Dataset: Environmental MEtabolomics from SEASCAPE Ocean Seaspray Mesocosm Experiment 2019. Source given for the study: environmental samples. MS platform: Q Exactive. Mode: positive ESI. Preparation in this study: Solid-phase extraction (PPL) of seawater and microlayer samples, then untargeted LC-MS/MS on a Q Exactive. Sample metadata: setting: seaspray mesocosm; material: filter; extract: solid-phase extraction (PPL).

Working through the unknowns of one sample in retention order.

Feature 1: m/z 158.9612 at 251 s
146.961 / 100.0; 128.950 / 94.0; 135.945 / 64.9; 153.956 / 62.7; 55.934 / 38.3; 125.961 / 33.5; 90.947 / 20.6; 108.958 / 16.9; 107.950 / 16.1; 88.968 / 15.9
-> Likely inorganic or metal-containing ion. Confidence 0.80.

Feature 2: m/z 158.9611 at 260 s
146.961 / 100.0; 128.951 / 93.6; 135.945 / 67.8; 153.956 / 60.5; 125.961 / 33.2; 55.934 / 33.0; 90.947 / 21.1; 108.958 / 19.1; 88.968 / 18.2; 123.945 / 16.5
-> Likely inorganic or metal-containing ion. Confidence 0.80.

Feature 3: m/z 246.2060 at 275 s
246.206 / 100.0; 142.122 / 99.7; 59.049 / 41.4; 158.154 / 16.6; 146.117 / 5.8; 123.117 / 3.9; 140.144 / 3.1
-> [M+H]+ of C13H27NO3; best candidate, uncertain: CC(C)(O)CON1C(C)(C)CC(O)CC1(C)C. Confidence 0.50.
Assigned peaks: 59.049 C3H7O+ | 142.122 C8H16NO+ | 146.117 C7H16NO2+ | 158.154 C9H20NO+ (C4H8O2 lost) | 246.206 C13H28NO3+ precursor
Ranked candidates for C13H27NO3 [M+H]+: CC(C)(O)CON1C(C)(C)CC(O)CC1(C)C 50% | other 50%

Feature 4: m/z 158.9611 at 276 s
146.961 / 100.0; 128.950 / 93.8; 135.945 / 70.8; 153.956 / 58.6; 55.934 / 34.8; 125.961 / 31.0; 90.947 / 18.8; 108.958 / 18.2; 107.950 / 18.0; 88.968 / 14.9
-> Likely inorganic or metal-containing ion. Confidence 0.80.

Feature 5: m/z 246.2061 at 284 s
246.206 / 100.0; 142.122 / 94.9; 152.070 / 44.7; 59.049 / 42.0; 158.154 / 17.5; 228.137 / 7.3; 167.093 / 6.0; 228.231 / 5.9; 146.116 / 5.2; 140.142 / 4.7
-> Low-mass fragments fit 158.154 C9H20NO+, 142.122 C8H16NO+, 59.049 C3H7O+. No confident formula. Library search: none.

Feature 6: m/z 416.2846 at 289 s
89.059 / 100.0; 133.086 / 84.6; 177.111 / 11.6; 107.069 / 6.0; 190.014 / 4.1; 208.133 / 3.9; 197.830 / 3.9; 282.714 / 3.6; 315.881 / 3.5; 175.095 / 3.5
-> Ion C18H42NO9+, likely [M+NH4]+ of C18H38O9; structure open. Class: Organooxygen compounds. Confidence 0.80.
Assigned peaks: 89.059 C4H9O2+ | 107.069 C4H11O3+ | 133.086 C6H13O3+ | 177.111 C8H17O4+
Ranked candidates for C18H38O9 [M+NH4]+: 3,6,9,12,15,18,21,24-octaoxahexacosan-1-ol, CCOCCOCCOCCOCCOCCOCCOCCOCCO 41% | other 59%

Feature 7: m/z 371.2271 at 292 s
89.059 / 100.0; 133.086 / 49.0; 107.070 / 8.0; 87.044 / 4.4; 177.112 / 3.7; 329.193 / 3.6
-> Likely Octaethylene glycol, OCCOCCOCCOCCOCCOCCOCCOCCO (C16H34O9, [M+H]+). Class: Organooxygen compounds. Confidence 0.78.
Assigned peaks: 87.044 C4H7O2+ | 89.059 C4H9O2+ from *CCOCCO | 107.070 C4H11O3+ from *OCCOCCO | 133.086 C6H13O3+ from *CCOCCOCCO
Ranked candidates for C16H34O9 [M+H]+: Octaethylene glycol, OCCOCCOCCOCCOCCOCCOCCOCCO 78% | other 22%

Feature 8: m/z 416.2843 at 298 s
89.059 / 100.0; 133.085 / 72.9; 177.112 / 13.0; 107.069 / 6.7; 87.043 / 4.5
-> Ion C18H42NO9+, likely [M+NH4]+ of C18H38O9; structure open. A better scan would help confirm this. Confidence 0.90.
Assigned peaks: 87.043 C4H7O2+ | 89.059 C4H9O2+ | 133.085 C6H13O3+ | 177.112 C8H17O4+

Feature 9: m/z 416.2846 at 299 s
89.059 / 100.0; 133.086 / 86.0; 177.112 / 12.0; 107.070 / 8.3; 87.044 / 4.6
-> Ion C18H42NO9+, likely [M+NH4]+ of C18H38O9; structure open. Class: Organooxygen compounds. Confidence 0.81.
Assigned peaks: 87.044 C4H7O2+ | 89.059 C4H9O2+ | 107.070 C4H11O3+ | 133.086 C6H13O3+ | 177.112 C8H17O4+
Ranked candidates for C18H38O9 [M+NH4]+: 3,6,9,12,15,18,21,24-octaoxahexacosan-1-ol, CCOCCOCCOCCOCCOCCOCCOCCOCCO 41% | other 59%

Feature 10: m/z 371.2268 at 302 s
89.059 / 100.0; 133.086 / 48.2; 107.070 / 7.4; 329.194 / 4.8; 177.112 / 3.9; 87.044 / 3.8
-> Likely Octaethylene glycol, OCCOCCOCCOCCOCCOCCOCCOCCO (C16H34O9, [M+H]+). Class: Organooxygen compounds. Confidence 0.78.
Assigned peaks: 89.059 C4H9O2+ from *CCOCCO | 107.070 C4H11O3+ from *OCCOCCO | 133.086 C6H13O3+ from *CCOCCOCCO
Ranked candidates for C16H34O9 [M+H]+: Octaethylene glycol, OCCOCCOCCOCCOCCOCCOCCOCCO 78% | other 22%

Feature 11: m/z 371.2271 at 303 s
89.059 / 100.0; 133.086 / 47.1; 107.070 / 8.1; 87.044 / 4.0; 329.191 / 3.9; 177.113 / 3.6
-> Likely Octaethylene glycol, OCCOCCOCCOCCOCCOCCOCCOCCO (C16H34O9, [M+H]+). Class: Organooxygen compounds. Confidence 0.77.
Assigned peaks: 89.059 C4H9O2+ from *CCOCCO | 107.070 C4H11O3+ from *OCCOCCO | 133.086 C6H13O3+ from *CCOCCOCCO
Ranked candidates for C16H34O9 [M+H]+: Octaethylene glycol, OCCOCCOCCOCCOCCOCCOCCOCCO 77% | other 23%

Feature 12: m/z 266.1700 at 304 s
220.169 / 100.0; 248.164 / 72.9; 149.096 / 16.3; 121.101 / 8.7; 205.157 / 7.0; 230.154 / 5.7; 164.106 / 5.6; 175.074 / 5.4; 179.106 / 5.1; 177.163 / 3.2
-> No confident formula. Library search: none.

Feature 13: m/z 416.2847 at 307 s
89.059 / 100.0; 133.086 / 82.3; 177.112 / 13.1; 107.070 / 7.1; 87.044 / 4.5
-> Ion C18H42NO9+, likely [M+NH4]+ of C18H38O9; structure open. Class: Organooxygen compounds. Confidence 0.82.
Assigned peaks: 87.044 C4H7O2+ | 89.059 C4H9O2+ | 107.070 C4H11O3+ | 133.086 C6H13O3+ | 177.112 C8H17O4+
Ranked candidates for C18H38O9 [M+NH4]+: 3,6,9,12,15,18,21,24-octaoxahexacosan-1-ol, CCOCCOCCOCCOCCOCCOCCOCCOCCO 41% | other 59%

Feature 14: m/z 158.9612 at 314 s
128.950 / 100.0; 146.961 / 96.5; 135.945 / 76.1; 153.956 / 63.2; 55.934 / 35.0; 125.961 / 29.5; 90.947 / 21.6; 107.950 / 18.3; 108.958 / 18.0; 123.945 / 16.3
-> Likely inorganic or metal-containing ion. Confidence 0.80.

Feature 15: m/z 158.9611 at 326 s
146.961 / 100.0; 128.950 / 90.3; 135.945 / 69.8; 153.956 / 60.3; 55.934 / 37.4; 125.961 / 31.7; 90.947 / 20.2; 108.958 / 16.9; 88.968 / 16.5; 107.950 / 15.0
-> Likely inorganic or metal-containing ion. Confidence 0.80.

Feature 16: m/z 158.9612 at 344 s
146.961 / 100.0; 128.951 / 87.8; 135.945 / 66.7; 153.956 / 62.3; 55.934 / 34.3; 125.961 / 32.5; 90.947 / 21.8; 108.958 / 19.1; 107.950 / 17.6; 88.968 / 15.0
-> Likely inorganic or metal-containing ion. Confidence 0.80.

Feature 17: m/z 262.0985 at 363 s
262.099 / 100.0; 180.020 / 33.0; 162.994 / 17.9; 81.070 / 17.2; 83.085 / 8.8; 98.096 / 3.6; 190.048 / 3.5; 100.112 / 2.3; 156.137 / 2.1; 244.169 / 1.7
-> Ranked ion formulas (unconfirmed): C15H17ClNO+ (56% of fragment height). If C15H17ClNO+: fragments: 180.020 C9H7ClNO+, 162.994 C9H4ClO+, 98.096 C6H12N+, 83.085 C6H11+, 81.070 C6H9+. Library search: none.

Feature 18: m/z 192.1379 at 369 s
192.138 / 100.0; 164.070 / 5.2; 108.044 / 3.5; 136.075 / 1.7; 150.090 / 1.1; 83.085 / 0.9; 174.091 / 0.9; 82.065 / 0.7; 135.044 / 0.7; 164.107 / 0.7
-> Ion formula C12H18NO+; adduct and structure open. Confidence 0.99.
Assigned peaks: 82.065 C5H8N+ | 83.085 C6H11+ | 108.044 C6H6NO+ (C6H12 lost) | 136.075 C8H10NO+ (C4H8 lost) | 150.090 C9H12NO+ (C3H6 lost) | 164.107 C10H14NO+ (C2H4 lost) | 192.138 C12H18NO+ precursor

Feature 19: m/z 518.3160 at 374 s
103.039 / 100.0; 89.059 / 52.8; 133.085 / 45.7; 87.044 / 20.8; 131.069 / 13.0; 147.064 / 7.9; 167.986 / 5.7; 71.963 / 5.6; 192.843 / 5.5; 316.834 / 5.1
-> Ion C22H48NO12+, likely [M+NH4]+ of C22H44O12; structure open. Class: Carboxylic acids and derivatives. Confidence 0.89.
Assigned peaks: 87.044 C4H7O2+ | 89.059 C4H9O2+ | 103.039 C4H7O3+ | 131.069 C6H11O3+ | 133.085 C6H13O3+ | 147.064 C6H11O4+
Ranked candidates for C22H44O12 [M+NH4]+: CCOC(=O)COCCOCCOCCOCCOCCOCCOCCOCCOCCO (in silico) 20% | COC(=O)CCOCCOCCOCCOCCOCCOCCOCCOCCOCCO 3% | other 77%

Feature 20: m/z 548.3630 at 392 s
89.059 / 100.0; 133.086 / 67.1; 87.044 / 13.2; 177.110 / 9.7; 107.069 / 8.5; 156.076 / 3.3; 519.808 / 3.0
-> Ion C24H54NO12+, likely [M+NH4]+ of C24H50O12; structure open. Class: Organooxygen compounds. A better scan would help confirm this. Confidence 0.88.
Assigned peaks: 87.044 C4H7O2+ | 89.059 C4H9O2+ | 107.069 C4H11O3+ | 133.086 C6H13O3+

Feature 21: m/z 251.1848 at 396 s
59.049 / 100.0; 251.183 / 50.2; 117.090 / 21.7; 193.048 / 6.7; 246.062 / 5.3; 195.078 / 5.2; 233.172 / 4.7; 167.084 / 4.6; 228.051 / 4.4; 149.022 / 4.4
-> Ranked ion formulas (unconfirmed): C12H27O5+ (33% of fragment height). If right, neutral C12H26O5, [M+H]+. If C12H27O5+: assigned ions: 117.090 C6H13O2+, 59.049 C3H7O+. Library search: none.

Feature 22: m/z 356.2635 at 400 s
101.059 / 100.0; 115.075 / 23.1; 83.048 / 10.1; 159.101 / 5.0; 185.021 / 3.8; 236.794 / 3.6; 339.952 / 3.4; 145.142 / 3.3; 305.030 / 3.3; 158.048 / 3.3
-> Low-mass fragments fit 115.075 C6H11O2+, 101.059 C5H9O2+. No confident formula. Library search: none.

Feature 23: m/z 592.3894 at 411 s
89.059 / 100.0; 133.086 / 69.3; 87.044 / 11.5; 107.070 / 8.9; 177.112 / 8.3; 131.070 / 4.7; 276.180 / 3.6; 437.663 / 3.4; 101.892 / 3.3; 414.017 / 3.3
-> Ion C26H58NO13+, likely [M+NH4]+ of C26H54O13; structure open. Class: Organooxygen compounds. Confidence 0.80.
Assigned peaks: 87.044 C4H7O2+ | 89.059 C4H9O2+ | 107.070 C4H11O3+ | 131.070 C6H11O3+ | 133.086 C6H13O3+ | 177.112 C8H17O4+
Ranked candidates for C26H54O13 [M+NH4]+: CCOCCOCCOCCOCCOCCOCCOCCOCCOCCOCCOCCOCCO 16% | OCCOCCOCCOCCOCCOCCCCOCCOCCOCCOCCOCCOCCO 9% | other 75%

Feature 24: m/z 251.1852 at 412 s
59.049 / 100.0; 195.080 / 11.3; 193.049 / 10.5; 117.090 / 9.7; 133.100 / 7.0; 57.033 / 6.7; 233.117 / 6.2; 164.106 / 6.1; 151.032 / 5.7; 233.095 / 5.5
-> Likely Tetrapropylene glycol, CC(O)COC(C)COC(C)COC(C)CO (C12H26O5, [M+H]+). Class: Organooxygen compounds. Confidence 0.71.
Assigned peaks: 57.033 C3H5O+ | 59.049 C3H7O+ | 117.090 C6H13O2+ | 133.100 C10H13+
Ranked candidates for C12H26O5 [M+H]+: Tetrapropylene glycol, CC(O)COC(C)COC(C)COC(C)CO 71% | other 29%

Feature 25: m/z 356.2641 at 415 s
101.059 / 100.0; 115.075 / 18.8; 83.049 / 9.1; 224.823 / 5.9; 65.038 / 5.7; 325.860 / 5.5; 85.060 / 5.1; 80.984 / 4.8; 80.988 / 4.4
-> Low-mass fragments fit 115.075 C6H11O2+, 101.059 C5H9O2+, 83.049 C5H7O+. No confident formula. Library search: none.

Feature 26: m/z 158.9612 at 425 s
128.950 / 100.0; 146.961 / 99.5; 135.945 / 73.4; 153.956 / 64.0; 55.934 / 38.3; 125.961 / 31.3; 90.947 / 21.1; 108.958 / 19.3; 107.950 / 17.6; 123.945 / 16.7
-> Likely inorganic or metal-containing ion. Confidence 0.80.

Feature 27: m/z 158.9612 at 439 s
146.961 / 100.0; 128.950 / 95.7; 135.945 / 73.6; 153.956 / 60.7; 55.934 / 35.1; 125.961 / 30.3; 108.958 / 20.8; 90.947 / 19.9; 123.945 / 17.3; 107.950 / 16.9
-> Likely inorganic or metal-containing ion. Confidence 0.80.

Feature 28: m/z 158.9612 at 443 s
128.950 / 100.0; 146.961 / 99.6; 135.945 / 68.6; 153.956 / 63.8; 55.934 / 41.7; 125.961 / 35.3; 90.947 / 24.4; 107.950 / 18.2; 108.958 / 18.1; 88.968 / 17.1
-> Likely inorganic or metal-containing ion. Confidence 0.80.

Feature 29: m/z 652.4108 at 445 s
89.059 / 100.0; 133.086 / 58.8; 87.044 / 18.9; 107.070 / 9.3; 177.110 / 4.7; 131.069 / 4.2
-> Likely HO-PEG14-OH, OCCOCCOCCOCCOCCOCCOCCOCCOCCOCCOCCOCCOCCOCCO (C28H58O15, [M+NH4]+). Class: Organooxygen compounds. Confidence 0.85.
Assigned peaks: 87.044 C4H7O2+ | 89.059 C4H9O2+ from *CCOCCO | 107.070 C4H11O3+ from *OCCOCCO | 131.069 C6H11O3+ | 133.086 C6H13O3+ from *CCOCCOCCO
Ranked candidates for C28H58O15 [M+NH4]+: HO-PEG14-OH, OCCOCCOCCOCCOCCOCCOCCOCCOCCOCCOCCOCCOCCOCCO 85% | other 15%

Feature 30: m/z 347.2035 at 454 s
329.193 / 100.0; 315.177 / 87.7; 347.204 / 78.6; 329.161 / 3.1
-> Mass differences fit H2O to 329.193, CH4O to 315.177. Ranked ion formulas (unconfirmed): C15H32NaO7+ (79% of fragment height); C21H31O2S+ (79% of fragment height). If right, neutral C15H32O7, [M+Na]+. If C15H32NaO7+: main product ions: 329.193 C15H30NaO6+, 315.177 C14H28NaO6+. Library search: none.

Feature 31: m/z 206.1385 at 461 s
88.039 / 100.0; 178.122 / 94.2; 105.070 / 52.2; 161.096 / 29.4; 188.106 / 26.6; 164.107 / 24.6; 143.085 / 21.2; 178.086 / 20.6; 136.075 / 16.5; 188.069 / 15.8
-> Ion formula probably C9H20NO4+.

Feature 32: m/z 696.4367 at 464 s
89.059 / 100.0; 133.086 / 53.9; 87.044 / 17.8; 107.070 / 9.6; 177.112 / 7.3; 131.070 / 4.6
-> Likely HO-PEG15-OH, OCCOCCOCCOCCOCCOCCOCCOCCOCCOCCOCCOCCOCCOCCOCCO (C30H62O16, [M+NH4]+). Class: Organooxygen compounds. Confidence 0.89.
Assigned peaks: 87.044 C4H7O2+ | 89.059 C4H9O2+ from *CCOCCO | 107.070 C4H11O3+ from *OCCOCCO | 131.070 C6H11O3+ | 133.086 C6H13O3+ from *CCOCCOCCO | 177.112 C8H17O4+ from *CCOCCOCCOCCO
Ranked candidates for C30H62O16 [M+NH4]+: HO-PEG15-OH, OCCOCCOCCOCCOCCOCCOCCOCCOCCOCCOCCOCCOCCOCCOCCO 89% | other 11%

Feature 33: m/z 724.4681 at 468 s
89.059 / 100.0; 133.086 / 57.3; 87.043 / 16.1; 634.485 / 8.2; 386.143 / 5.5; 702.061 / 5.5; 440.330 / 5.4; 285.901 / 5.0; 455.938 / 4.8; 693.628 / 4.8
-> Ion formula probably C32H70NO16+. Confidence 0.59.
Assigned peaks: 87.043 C4H7O2+ | 89.059 C4H9O2+ | 133.086 C6H13O3+ | 386.143 C17H24NO9+
Ranked candidates for C32H66O16 [M+NH4]+: OCCOCCOCCOCCOCCOCCOCCOCCCCOCCOCCOCCOCCOCCOCCOCCO (in silico) 11% | CCOCCOCCOCCOCCOCCOCCOCCOCCOCCOCCOCCOCCOCCOCCOCCO 4% | other 85%

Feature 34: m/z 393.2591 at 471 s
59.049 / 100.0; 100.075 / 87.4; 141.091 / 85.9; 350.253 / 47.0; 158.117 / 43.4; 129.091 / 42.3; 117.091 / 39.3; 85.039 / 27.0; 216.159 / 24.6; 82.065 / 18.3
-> Ion formula probably C18H37N2O7+. This ion alone may not settle the call. Confidence 0.52.
Assigned peaks: 59.049 C3H7O+ | 82.065 C5H8N+ | 85.039 C3H5N2O+ | 100.075 C5H10NO+ | 117.091 C6H13O2+ | 129.091 C7H13O2+ | 141.091 C8H13O2+ | 158.117 C8H16NO2+ | 216.159 C11H22NO3+ | 350.253 C17H36NO6+ (HNCO lost)
